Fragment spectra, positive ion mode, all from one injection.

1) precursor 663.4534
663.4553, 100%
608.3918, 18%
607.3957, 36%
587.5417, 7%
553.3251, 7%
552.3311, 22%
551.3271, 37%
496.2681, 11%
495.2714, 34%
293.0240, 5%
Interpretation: Tentatively Tris(2,4-di-tert-butylphenyl)phosphate, CC(C)(C)c1ccc(OP(=O)(Oc2ccc(C(C)(C)C)cc2C(C)(C)C)Oc2ccc(C(C)(C)C)cc2C(C)(C)C)c(C(C)(C)C)c1 (C42H63O4P, [M+H]+). It comes off at 6.3 min.

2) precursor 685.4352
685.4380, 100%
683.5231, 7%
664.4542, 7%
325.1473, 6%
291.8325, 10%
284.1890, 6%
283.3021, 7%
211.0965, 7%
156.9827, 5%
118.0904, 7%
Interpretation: The ion is C42H63NaO4P+. This ion alone may not settle the call. It comes off at 6.3 min.

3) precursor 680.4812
664.4628, 44%
663.4547, 100% (C42H64O4P+ (NH3 lost))
608.4006, 13%
607.3904, 32% (C38H56O4P+ (C4H11N lost))
552.3352, 11%
551.3262, 28% (C34H48O4P+ (C8H19N lost))
495.2726, 15%
439.2189, 12%
366.1412, 14%
315.0791, 14%
Interpretation: Likely Tris(2,4-di-tert-butylphenyl)phosphate, CC(C)(C)c1ccc(OP(=O)(Oc2ccc(C(C)(C)C)cc2C(C)(C)C)Oc2ccc(C(C)(C)C)cc2C(C)(C)C)c(C(C)(C)C)c1 (C42H63O4P, [M+NH4]+). Likely class: Organic phosphoric acids and derivatives. A better scan would help confirm this. It comes off at 6.3 min.
Structure candidates for C42H63O4P [M+NH4]+, most likely first: Tris(2,4-di-tert-butylphenyl)phosphate, CC(C)(C)c1ccc(OP(=O)(Oc2ccc(C(C)(C)C)cc2C(C)(C)C)Oc2ccc(C(C)(C)C)cc2C(C)(C)C)c(C(C)(C)C)c1, p=0.75; something else, p=0.25

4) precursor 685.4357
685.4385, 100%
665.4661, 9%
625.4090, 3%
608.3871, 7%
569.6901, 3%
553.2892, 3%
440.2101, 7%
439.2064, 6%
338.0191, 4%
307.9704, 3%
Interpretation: Best ion formula, uncertain: C42H63NaO4P+. This ion alone may not settle the call. It comes off at 6.3 min.

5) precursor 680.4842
665.4567, 29%
664.4548, 59%
663.4522, 100% (C42H64O4P+ (NH3 lost))
608.3926, 21%
607.3868, 80% (C38H56O4P+ (C4H11N lost))
552.3327, 23%
551.3295, 41% (C34H48O4P+ (C8H19N lost))
496.2729, 11%
495.2672, 45% (C30H40O4P+ (C12H27N lost))
337.1028, 13%
Interpretation: Best ion formula, uncertain: C42H67NO4P+. Likely class: Organic phosphoric acids and derivatives. It comes off at 6.3 min.

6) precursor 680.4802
665.4590, 12%
664.4567, 43%
663.4552, 100% (C42H64O4P+ (NH3 lost))
608.3962, 20%
607.3907, 25% (C38H56O4P+ (C4H11N lost))
552.3263, 7% (C33H47NO4P+ (C9H20 lost))
551.3277, 18% (C34H48O4P+ (C8H19N lost))
496.2772, 6%
495.2687, 12% (C30H40O4P+ (C12H27N lost))
439.2053, 9% (C26H32O4P+)
Interpretation: Likely Tris(2,4-di-tert-butylphenyl)phosphate, CC(C)(C)c1ccc(OP(=O)(Oc2ccc(C(C)(C)C)cc2C(C)(C)C)Oc2ccc(C(C)(C)C)cc2C(C)(C)C)c(C(C)(C)C)c1 (C42H63O4P, [M+NH4]+). A better scan would help confirm this. It comes off at 6.3 min.
Structure candidates for C42H63O4P [M+NH4]+, most likely first: Tris(2,4-di-tert-butylphenyl)phosphate, CC(C)(C)c1ccc(OP(=O)(Oc2ccc(C(C)(C)C)cc2C(C)(C)C)Oc2ccc(C(C)(C)C)cc2C(C)(C)C)c(C(C)(C)C)c1, p=0.75; something else, p=0.25

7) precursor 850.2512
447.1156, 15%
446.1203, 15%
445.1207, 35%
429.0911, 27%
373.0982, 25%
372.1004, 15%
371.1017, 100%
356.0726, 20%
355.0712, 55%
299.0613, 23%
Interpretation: Likely siloxane background ion. A better scan would help confirm this. It comes off at 6.8 min.

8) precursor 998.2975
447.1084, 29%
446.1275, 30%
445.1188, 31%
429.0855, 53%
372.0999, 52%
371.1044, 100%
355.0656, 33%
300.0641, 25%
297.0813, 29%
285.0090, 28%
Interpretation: Likely siloxane background ion. A better scan would help confirm this. It comes off at 6.8 min.

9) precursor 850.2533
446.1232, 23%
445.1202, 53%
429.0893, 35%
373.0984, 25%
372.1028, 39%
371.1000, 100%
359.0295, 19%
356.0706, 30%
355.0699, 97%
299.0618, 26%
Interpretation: Likely siloxane background ion. It comes off at 6.8 min.

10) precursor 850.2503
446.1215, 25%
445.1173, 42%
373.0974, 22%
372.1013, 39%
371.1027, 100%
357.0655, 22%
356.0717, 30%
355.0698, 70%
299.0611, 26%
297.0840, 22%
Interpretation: Likely siloxane background ion. It comes off at 6.8 min.

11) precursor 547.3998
323.1464, 14% (C17H23O6+)
306.1430, 17%
305.1390, 100% (C17H21O5+)
193.0094, 13%
113.1282, 8%
Interpretation: Ion C33H55O6+, likely [M+H]+ of C33H54O6; structure open. It comes off at 7.2 min.
Structure candidates for C33H54O6 [M+H]+, most likely first: Tris(2-ethylhexyl)trimellitate, CCCCC(CC)COC(=O)c1ccc(C(=O)OCC(CC)CCCC)c(C(=O)OCC(CC)CCCC)c1, p=0.30; trioctyl benzene-1,2,4-tricarboxylate, CCCCCCCCOC(=O)c1ccc(C(=O)OCCCCCCCC)c(C(=O)OCCCCCCCC)c1, p=0.14; tris(6-methylheptyl) benzene-1,2,4-tricarboxylate, CC(C)CCCCCOC(=O)c1ccc(C(=O)OCCCCCC(C)C)c(C(=O)OCCCCCC(C)C)c1, p=0.09; trioctan-2-yl benzene-1,2,4-tricarboxylate, CCCCCCC(C)OC(=O)c1ccc(C(=O)OC(C)CCCCCC)c(C(=O)OC(C)CCCCCC)c1, p=0.04; something else, p=0.43

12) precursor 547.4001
436.2783, 8%
327.0613, 5%
323.1502, 35% (C17H23O6+)
306.1415, 14%
305.1381, 100% (C17H21O5+)
305.0822, 7%
215.0192, 5%
194.0114, 5%
193.0102, 20% (C9H5O5+)
113.1272, 10%
Interpretation: Tentatively Tris(2-ethylhexyl)trimellitate, CCCCC(CC)COC(=O)c1ccc(C(=O)OCC(CC)CCCC)c(C(=O)OCC(CC)CCCC)c1 or a related isomer (C33H54O6, [M+H]+). A better scan would help confirm this. It comes off at 7.2 min.
Structure candidates for C33H54O6 [M+H]+, most likely first: Tris(2-ethylhexyl)trimellitate, CCCCC(CC)COC(=O)c1ccc(C(=O)OCC(CC)CCCC)c(C(=O)OCC(CC)CCCC)c1, p=0.37; trioctyl benzene-1,2,4-tricarboxylate, CCCCCCCCOC(=O)c1ccc(C(=O)OCCCCCCCC)c(C(=O)OCCCCCCCC)c1, p=0.19; tris(2-methylheptyl) benzene-1,2,4-tricarboxylate, CCCCCC(C)COC(=O)c1ccc(C(=O)OCC(C)CCCCC)c(C(=O)OCC(C)CCCCC)c1, p=0.08; CCCCCC(C)COC(=O)c1ccc(C(=O)OCCC(C)CCCC)c(C(=O)OCCCCC(C)CC)c1, p=0.03; something else, p=0.33

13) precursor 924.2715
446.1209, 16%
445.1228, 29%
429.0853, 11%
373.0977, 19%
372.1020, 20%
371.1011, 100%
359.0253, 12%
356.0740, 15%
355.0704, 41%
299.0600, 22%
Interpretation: Likely siloxane background ion. A better scan would help confirm this. It comes off at 7.3 min.

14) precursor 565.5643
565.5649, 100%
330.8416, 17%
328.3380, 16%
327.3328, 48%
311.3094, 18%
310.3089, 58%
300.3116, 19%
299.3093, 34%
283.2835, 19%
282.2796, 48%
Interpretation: Best ion formula, uncertain: C36H73N2O2+. It comes off at 7.3 min.

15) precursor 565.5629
565.5670, 100% (C36H73N2O2+ (precursor))
327.3359, 6% (C20H43N2O+)
311.3125, 10%
310.3100, 60% (C20H40NO+)
309.3261, 9% (C20H41N2+)
300.3185, 8%
299.3013, 26% (C18H39N2O+)
283.2879, 7%
282.2779, 79% (C18H36NO+)
281.2909, 12% (C18H37N2+)
Interpretation: Likely N-[2-(hexadecanoylamino)ethyl]octadecanamide, CCCCCCCCCCCCCCCCCC(=O)NCCNC(=O)CCCCCCCCCCCCCCC or a close isomer (C36H72N2O2, [M+H]+). Likely class: Fatty Acyls. It comes off at 7.3 min.
Structure candidates for C36H72N2O2 [M+H]+, most likely first: N-[2-(hexadecanoylamino)ethyl]octadecanamide, CCCCCCCCCCCCCCCCCC(=O)NCCNC(=O)CCCCCCCCCCCCCCC, p=0.74; something else, p=0.26

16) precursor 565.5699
565.5655, 100% (C36H73N2O2+ (precursor))
327.3356, 6% (C20H43N2O+)
311.3161, 11%
310.3079, 56% (C20H40NO+)
309.3267, 12% (C20H41N2+)
299.3040, 14% (C18H39N2O+)
283.2807, 14%
282.2777, 42% (C18H36NO+)
281.3000, 4%
191.1018, 3%
Interpretation: Likely N-[2-(hexadecanoylamino)ethyl]octadecanamide, CCCCCCCCCCCCCCCCCC(=O)NCCNC(=O)CCCCCCCCCCCCCCC or a close isomer (C36H72N2O2, [M+H]+). It comes off at 7.3 min.
Structure candidates for C36H72N2O2 [M+H]+, most likely first: N-[2-(hexadecanoylamino)ethyl]octadecanamide, CCCCCCCCCCCCCCCCCC(=O)NCCNC(=O)CCCCCCCCCCCCCCC, p=0.71; something else, p=0.29

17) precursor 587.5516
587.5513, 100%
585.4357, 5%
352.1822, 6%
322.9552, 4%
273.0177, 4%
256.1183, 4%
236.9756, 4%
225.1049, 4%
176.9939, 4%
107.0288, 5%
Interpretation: The ion is C36H72N2NaO2+. This ion alone may not settle the call. It comes off at 7.3 min.

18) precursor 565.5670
565.5668, 100% (C36H73N2O2+ (precursor))
327.3372, 6% (C20H43N2O+)
311.3130, 12%
310.3115, 47% (C20H40NO+)
309.3288, 14%
299.3044, 8% (C18H39N2O+)
283.2857, 11%
282.2775, 49% (C18H36NO+)
281.2951, 16% (C18H37N2+)
209.1170, 5%
Interpretation: Likely N-[2-(hexadecanoylamino)ethyl]octadecanamide, CCCCCCCCCCCCCCCCCC(=O)NCCNC(=O)CCCCCCCCCCCCCCC or a close isomer (C36H72N2O2, [M+H]+). It comes off at 7.4 min.
Structure candidates for C36H72N2O2 [M+H]+, most likely first: N-[2-(hexadecanoylamino)ethyl]octadecanamide, CCCCCCCCCCCCCCCCCC(=O)NCCNC(=O)CCCCCCCCCCCCCCC, p=0.72; something else, p=0.28

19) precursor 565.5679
565.5673, 100% (C36H73N2O2+ (precursor))
327.3372, 13% (C20H43N2O+)
311.3171, 11%
310.3105, 69% (C20H40NO+)
309.3263, 8% (C20H41N2+)
299.3067, 6% (C18H39N2O+)
293.1734, 6%
283.2823, 12%
282.2784, 65% (C18H36NO+)
281.2925, 5% (C18H37N2+)
Interpretation: Likely N-[2-(hexadecanoylamino)ethyl]octadecanamide, CCCCCCCCCCCCCCCCCC(=O)NCCNC(=O)CCCCCCCCCCCCCCC or a close isomer (C36H72N2O2, [M+H]+). It comes off at 7.4 min.
Structure candidates for C36H72N2O2 [M+H]+, most likely first: N-[2-(hexadecanoylamino)ethyl]octadecanamide, CCCCCCCCCCCCCCCCCC(=O)NCCNC(=O)CCCCCCCCCCCCCCC, p=0.71; something else, p=0.29

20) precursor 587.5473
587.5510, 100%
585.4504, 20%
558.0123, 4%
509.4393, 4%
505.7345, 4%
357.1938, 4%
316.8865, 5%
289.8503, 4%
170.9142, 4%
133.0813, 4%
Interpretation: The ion is C36H72N2NaO2+. This ion alone may not settle the call. It comes off at 7.4 min.

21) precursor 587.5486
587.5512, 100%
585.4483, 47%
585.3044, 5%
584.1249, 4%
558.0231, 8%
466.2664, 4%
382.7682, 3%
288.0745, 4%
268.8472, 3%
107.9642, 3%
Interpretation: The ion is C36H72N2NaO2+. This ion alone may not settle the call. It comes off at 7.4 min.

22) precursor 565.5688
565.5687, 100% (C36H73N2O2+ (precursor))
563.4661, 22%
310.3108, 64% (C20H40NO+)
309.3245, 15% (C20H41N2+)
299.3037, 12% (C18H39N2O+)
283.2830, 13%
282.2787, 52% (C18H36NO+)
281.2898, 13%
237.1126, 26%
209.1181, 16%
Interpretation: Likely N-[2-(hexadecanoylamino)ethyl]octadecanamide, CCCCCCCCCCCCCCCCCC(=O)NCCNC(=O)CCCCCCCCCCCCCCC or a close isomer (C36H72N2O2, [M+H]+). It comes off at 7.4 min.
Structure candidates for C36H72N2O2 [M+H]+, most likely first: N-[2-(hexadecanoylamino)ethyl]octadecanamide, CCCCCCCCCCCCCCCCCC(=O)NCCNC(=O)CCCCCCCCCCCCCCC, p=0.77; something else, p=0.23

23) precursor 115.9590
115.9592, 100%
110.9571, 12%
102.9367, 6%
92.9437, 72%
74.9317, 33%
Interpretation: Likely inorganic or metal-containing ion. It comes off at 7.4 min.

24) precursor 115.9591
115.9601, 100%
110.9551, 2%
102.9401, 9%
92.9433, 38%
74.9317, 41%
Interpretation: Likely inorganic or metal-containing ion. It comes off at 7.5 min.

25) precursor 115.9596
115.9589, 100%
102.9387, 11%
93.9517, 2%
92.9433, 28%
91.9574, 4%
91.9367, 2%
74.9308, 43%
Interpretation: Likely inorganic or metal-containing ion. It comes off at 7.5 min.

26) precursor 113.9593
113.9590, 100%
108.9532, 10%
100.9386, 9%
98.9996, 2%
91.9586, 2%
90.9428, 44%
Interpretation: Likely inorganic or metal-containing ion. It comes off at 7.5 min.

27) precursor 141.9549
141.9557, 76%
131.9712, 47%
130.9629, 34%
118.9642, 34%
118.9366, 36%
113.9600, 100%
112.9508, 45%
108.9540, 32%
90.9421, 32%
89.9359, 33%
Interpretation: Likely inorganic or metal-containing ion. A better scan would help confirm this. It comes off at 7.5 min.

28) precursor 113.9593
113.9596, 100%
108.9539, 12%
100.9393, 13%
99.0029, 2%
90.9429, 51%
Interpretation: Likely inorganic or metal-containing ion. A better scan would help confirm this. It comes off at 7.5 min.

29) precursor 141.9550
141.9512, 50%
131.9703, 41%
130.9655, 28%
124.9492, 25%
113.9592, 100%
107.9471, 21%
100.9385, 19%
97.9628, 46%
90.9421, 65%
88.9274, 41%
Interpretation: Likely inorganic or metal-containing ion. It comes off at 7.5 min.

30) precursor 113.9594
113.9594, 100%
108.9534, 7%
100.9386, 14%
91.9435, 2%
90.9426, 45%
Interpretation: Likely inorganic or metal-containing ion. A better scan would help confirm this. It comes off at 7.6 min.

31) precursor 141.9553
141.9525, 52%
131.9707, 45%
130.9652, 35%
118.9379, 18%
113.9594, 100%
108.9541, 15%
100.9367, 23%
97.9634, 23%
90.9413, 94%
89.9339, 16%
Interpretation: Likely inorganic or metal-containing ion. It comes off at 7.6 min.

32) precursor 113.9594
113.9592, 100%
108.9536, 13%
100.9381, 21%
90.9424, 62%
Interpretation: Likely inorganic or metal-containing ion. It comes off at 7.6 min.

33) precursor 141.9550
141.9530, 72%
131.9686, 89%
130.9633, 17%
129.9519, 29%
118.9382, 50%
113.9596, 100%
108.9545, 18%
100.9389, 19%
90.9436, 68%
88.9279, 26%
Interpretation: Likely inorganic or metal-containing ion. It comes off at 7.6 min.

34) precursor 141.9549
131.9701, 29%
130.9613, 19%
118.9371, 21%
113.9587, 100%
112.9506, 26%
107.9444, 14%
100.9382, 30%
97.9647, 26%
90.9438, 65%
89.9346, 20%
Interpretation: Likely inorganic or metal-containing ion. It comes off at 7.6 min.

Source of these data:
Species: Homo sapiens
Mass spectrometer: maXis
Sample: material: urine; clinical group: healthy
Dataset: DrugMetabolism
MassIVE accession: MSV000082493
